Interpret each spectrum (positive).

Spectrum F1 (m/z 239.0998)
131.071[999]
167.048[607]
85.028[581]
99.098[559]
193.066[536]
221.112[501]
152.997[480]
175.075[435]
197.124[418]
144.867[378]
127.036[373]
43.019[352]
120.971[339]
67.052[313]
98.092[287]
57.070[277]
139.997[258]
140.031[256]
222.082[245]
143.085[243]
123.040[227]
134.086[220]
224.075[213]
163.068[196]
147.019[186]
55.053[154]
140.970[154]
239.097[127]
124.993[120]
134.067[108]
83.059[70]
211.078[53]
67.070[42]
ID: Small ions: 131.071 C6H11O3+, 85.028 C4H5O2+, 57.070 C4H9+, 43.019 C2H3O+.

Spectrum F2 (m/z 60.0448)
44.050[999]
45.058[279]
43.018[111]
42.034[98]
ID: Composition C2H6NO+; not identified further.

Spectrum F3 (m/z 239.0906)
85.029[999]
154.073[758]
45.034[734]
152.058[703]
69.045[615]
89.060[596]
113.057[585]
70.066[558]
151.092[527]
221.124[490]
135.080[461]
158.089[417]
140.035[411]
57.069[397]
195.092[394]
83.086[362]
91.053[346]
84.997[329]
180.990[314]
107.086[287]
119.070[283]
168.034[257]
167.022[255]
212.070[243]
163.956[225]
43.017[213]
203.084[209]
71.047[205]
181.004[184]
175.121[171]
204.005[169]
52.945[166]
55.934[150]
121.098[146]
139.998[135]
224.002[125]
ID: Small ions: 119.070 C5H11O3+, 107.086 C8H11+, 89.060 C4H9O2+, 85.029 C4H5O2+, 83.086 C6H11+, 70.066 C4H8N+, 69.045 C3H5N2+, 57.069 C4H9+, 45.034 C2H5O+, 43.017 C2H3O+.

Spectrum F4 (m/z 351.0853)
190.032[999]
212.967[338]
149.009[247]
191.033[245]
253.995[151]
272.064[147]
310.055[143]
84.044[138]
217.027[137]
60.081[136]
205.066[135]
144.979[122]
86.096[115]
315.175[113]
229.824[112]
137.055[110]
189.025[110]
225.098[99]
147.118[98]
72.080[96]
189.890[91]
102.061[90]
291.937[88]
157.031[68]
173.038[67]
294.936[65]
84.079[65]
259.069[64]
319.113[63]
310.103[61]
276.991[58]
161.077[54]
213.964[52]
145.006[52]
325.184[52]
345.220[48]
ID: Small ions: 147.118 C11H15+, 86.096 C5H12N+, 72.080 C4H10N+, 60.081 C3H10N+.

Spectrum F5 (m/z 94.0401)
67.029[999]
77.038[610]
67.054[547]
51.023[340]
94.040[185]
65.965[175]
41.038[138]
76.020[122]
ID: Best ion formula, uncertain: C4H4N3+.

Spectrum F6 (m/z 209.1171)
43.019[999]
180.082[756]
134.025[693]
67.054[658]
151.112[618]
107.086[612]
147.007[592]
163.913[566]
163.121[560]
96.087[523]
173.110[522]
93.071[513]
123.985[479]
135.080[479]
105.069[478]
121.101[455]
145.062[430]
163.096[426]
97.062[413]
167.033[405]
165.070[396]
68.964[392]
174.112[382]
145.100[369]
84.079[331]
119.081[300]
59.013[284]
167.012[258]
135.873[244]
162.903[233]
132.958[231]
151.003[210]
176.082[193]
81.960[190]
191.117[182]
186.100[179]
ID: Mass differences fit CH2O2 + H2O to 145.100. Small ions: 121.101 C9H13+, 107.086 C8H11+, 67.054 C5H7+, 59.013 C2H3O2+, 43.019 C2H3O+.

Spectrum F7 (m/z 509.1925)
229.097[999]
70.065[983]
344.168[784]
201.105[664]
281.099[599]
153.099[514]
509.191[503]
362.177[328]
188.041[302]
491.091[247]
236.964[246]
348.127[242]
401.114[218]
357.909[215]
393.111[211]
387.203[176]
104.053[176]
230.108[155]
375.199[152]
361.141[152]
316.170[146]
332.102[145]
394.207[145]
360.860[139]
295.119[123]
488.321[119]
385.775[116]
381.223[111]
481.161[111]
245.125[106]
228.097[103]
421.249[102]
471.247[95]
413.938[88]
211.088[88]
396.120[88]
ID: Mass differences fit C2H4 to 481.161. Small ions: 70.065 C4H8N+.

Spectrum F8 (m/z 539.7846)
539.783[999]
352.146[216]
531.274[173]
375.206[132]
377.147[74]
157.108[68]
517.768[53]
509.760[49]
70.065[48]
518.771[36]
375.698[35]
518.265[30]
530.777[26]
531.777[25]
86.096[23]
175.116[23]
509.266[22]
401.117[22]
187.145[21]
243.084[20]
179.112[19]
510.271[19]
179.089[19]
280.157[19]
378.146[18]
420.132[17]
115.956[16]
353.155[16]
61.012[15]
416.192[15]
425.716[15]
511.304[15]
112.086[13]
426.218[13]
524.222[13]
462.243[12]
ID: Small ions: 86.096 C5H12N+, 70.065 C4H8N+.

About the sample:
Sample origin: Homo sapiens
Instrument: 6545 Q-TOF LC/MS
Dataset: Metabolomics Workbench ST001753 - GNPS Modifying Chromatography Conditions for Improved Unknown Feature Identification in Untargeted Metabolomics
Tags: GNPS
